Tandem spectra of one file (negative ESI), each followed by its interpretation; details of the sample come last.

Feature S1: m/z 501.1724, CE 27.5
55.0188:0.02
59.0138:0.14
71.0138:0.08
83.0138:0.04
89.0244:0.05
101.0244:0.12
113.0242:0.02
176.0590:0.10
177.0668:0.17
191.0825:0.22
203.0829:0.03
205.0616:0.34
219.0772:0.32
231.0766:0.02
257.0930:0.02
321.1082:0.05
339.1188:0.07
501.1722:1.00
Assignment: Neutral losses: C12H20O10 to 177.0668. Tentative composition C21H29N2O12-.

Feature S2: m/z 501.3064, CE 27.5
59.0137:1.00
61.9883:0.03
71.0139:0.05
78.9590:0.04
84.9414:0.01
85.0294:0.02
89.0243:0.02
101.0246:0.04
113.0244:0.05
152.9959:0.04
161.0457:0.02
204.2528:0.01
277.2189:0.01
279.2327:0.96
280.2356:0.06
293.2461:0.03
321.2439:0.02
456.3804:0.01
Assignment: Ion C26H45O9-, likely [M+CH3COO]- of C24H42O7; structure open.

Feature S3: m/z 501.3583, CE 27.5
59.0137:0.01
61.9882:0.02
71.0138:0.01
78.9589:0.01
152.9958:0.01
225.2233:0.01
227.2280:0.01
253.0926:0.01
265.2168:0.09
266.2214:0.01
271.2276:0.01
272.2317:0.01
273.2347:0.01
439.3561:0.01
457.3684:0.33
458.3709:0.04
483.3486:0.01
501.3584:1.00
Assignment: Ion C31H49O5-, likely [M-H]- of C31H50O5; structure open.

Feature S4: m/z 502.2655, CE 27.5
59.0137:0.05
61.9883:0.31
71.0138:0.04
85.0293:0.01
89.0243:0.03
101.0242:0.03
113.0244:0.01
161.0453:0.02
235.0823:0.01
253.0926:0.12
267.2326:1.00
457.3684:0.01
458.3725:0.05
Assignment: Tentative composition C24H40NO10-.

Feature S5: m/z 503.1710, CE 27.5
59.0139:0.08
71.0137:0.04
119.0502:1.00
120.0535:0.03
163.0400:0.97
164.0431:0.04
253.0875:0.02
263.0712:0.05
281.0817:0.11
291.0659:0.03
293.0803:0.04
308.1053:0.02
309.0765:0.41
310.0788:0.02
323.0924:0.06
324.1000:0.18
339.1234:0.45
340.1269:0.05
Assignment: Small ions: 119.0502 C8H7O-, 59.0139 C2H3O2-.

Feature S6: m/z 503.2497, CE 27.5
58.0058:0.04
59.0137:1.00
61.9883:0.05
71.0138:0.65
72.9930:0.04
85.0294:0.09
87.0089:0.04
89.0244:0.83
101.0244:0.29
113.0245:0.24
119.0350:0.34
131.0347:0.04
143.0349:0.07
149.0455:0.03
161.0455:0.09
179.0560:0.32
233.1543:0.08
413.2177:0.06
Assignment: Small ions: 113.0245 C5H5O3-, 101.0244 C4H5O3-, 89.0244 C3H5O3-, 85.0294 C4H5O2-, 71.0138 C3H3O2-, 59.0137 C2H3O2-.

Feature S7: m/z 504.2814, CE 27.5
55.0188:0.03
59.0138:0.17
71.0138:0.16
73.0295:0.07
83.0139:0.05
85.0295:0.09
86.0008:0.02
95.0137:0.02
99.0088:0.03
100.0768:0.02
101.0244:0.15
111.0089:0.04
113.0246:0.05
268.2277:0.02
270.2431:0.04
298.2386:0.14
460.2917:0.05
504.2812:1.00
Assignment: Neutral losses: CO2 to 460.2917. Fragments: 71.0138 C3H3O2-, 59.0138 C2H3O2-. Ion C24H42NO10-, likely [M-H]- of C24H43NO10; structure open.

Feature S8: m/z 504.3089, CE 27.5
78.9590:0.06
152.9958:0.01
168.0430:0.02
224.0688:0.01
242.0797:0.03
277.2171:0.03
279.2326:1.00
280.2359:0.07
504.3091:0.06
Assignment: Ion C25H47NO7P-, likely [M-H]- of C25H48NO7P; structure open.

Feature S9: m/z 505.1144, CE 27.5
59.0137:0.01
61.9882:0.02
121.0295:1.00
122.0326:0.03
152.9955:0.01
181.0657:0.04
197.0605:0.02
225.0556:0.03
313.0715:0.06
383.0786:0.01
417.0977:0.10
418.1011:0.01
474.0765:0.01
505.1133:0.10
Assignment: Tentative composition C27H21O10-.

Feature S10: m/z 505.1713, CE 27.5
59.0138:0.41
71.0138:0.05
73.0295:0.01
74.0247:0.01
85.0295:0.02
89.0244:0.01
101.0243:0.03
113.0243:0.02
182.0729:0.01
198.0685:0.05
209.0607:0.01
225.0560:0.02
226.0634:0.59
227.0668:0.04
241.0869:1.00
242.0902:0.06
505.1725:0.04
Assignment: Tentative composition C25H29O11-.

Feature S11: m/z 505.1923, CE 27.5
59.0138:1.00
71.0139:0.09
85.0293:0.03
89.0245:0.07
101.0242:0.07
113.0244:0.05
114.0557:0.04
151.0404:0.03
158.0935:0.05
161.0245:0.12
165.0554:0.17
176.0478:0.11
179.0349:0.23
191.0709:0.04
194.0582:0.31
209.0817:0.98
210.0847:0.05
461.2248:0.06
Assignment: Fragments: 209.0817 C11H13O4-, 179.0349 C9H7O4-, 59.0138 C2H3O2-. [M+CH3COO]- of C20H30O11; a weak lead is COc1cc(C=CCO)cc(OC)c1OC(CO)COC1OC(CO)C(O)C(O)C1O or something close to it.
Ranked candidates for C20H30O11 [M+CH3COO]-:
  COc1cc(C=CCO)cc(OC)c1OC(CO)COC1OC(CO)C(O)C(O)C1O, p=0.59
  none of these, p=0.41

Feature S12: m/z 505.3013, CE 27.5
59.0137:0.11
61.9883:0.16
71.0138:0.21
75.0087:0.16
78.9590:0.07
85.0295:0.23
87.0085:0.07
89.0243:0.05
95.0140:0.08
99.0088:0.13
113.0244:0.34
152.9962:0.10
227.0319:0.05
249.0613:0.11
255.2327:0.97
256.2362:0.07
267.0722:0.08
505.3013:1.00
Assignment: The ion is C25H45O10-.

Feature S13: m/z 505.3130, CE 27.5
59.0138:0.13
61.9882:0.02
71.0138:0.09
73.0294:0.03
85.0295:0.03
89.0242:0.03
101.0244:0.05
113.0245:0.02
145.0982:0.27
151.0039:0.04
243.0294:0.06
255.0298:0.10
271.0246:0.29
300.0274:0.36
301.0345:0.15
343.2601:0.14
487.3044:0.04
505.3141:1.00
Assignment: Neutral losses: H2O to 487.3044, C6H10O5 to 343.2601. Small ions: 113.0245 C5H5O3-, 101.0244 C4H5O3-, 89.0242 C3H5O3-, 85.0295 C4H5O2-, 73.0294 C3H5O2-, 71.0138 C3H3O2-, 59.0138 C2H3O2-.

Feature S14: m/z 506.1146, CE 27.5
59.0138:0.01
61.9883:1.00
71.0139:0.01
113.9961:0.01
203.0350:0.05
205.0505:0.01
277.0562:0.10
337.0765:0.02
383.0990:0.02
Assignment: Unassigned.

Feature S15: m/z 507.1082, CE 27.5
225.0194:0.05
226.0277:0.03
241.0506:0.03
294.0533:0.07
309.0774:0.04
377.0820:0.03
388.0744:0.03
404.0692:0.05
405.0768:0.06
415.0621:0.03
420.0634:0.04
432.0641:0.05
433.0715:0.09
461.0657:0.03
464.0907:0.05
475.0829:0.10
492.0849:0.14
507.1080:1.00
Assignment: Neutral losses: CH4O to 475.0829. Tentative composition C30H19O8-.

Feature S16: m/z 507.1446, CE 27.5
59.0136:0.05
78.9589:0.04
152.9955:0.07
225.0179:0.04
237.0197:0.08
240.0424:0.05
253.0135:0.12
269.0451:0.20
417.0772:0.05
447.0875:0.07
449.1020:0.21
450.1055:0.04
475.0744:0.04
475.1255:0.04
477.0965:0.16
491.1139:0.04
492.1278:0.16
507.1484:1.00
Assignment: Small ions: 59.0136 C2H3O2-.

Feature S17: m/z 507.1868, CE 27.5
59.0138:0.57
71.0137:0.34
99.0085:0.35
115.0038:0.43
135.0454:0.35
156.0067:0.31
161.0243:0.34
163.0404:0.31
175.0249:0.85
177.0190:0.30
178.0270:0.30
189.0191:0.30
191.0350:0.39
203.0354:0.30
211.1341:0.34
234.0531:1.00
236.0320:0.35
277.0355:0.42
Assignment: Tentative composition C25H31O11-.

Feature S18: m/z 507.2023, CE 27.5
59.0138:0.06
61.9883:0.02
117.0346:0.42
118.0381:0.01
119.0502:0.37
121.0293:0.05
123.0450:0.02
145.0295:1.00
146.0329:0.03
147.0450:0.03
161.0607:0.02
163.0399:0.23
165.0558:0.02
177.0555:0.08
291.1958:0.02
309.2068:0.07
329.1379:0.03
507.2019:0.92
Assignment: Ion C29H31O8-, likely [M-H]- of C29H32O8; structure open.

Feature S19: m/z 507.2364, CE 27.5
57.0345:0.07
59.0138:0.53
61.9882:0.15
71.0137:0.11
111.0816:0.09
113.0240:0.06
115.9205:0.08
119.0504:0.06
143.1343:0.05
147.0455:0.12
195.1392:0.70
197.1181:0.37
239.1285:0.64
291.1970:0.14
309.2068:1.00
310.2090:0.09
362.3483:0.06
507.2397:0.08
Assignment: Small ions: 111.0816 C7H11O-, 71.0137 C3H3O2-, 59.0138 C2H3O2-, 57.0345 C3H5O-.

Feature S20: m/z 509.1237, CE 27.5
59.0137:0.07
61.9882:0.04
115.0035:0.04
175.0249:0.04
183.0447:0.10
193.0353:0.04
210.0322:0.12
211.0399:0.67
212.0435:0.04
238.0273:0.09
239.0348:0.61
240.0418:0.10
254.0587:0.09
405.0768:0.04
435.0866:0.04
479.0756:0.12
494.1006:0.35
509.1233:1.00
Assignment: Fragment formulas: 211.0399 C13H7O3-, 175.0249 C6H7O6-, 59.0137 C2H3O2-. Tentative composition C30H21O8-.

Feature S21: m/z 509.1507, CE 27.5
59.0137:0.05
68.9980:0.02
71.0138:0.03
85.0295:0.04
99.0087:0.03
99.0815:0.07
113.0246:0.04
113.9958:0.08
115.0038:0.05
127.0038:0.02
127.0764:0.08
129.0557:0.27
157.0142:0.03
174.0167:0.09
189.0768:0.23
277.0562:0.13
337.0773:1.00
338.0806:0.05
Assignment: Tentative composition C20H29O15-.

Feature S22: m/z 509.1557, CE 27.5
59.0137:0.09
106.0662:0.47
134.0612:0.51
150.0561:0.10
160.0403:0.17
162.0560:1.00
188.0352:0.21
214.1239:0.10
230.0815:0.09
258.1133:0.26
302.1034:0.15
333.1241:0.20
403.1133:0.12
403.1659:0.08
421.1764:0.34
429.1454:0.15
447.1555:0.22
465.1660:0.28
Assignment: Neutral losses: C6H8O6 to 333.1241. Small ions: 150.0561 C8H8NO2-, 134.0612 C8H8NO-, 106.0662 C7H8N-, 59.0137 C2H3O2-.

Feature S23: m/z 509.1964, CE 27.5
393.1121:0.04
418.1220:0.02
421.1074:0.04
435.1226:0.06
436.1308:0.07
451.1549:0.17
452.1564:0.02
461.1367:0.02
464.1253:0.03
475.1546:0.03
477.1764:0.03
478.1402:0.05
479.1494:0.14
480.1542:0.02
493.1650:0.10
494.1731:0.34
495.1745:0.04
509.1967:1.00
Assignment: Ion C32H29O6-, likely [M-H]- of C32H30O6; structure open.

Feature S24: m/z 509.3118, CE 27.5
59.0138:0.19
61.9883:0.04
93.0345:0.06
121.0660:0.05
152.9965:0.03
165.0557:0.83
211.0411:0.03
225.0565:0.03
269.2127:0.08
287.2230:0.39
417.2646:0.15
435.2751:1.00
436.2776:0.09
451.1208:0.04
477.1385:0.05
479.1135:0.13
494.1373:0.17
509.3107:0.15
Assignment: Peaks explained: 287.2230 C16H31O4-, 165.0557 C9H9O3-, 59.0138 C2H3O2-. Tentative composition C28H45O8-.

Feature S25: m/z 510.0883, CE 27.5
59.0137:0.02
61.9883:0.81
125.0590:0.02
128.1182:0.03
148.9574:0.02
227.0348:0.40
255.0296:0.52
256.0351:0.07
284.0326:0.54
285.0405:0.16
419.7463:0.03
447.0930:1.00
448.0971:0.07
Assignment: No annotation.

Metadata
Study organism: Bletilla striata
Mass spectrometer: Q Exactive
Data set: Reference metabolome of Bletilla striata, several tissues, redundant spectra removed
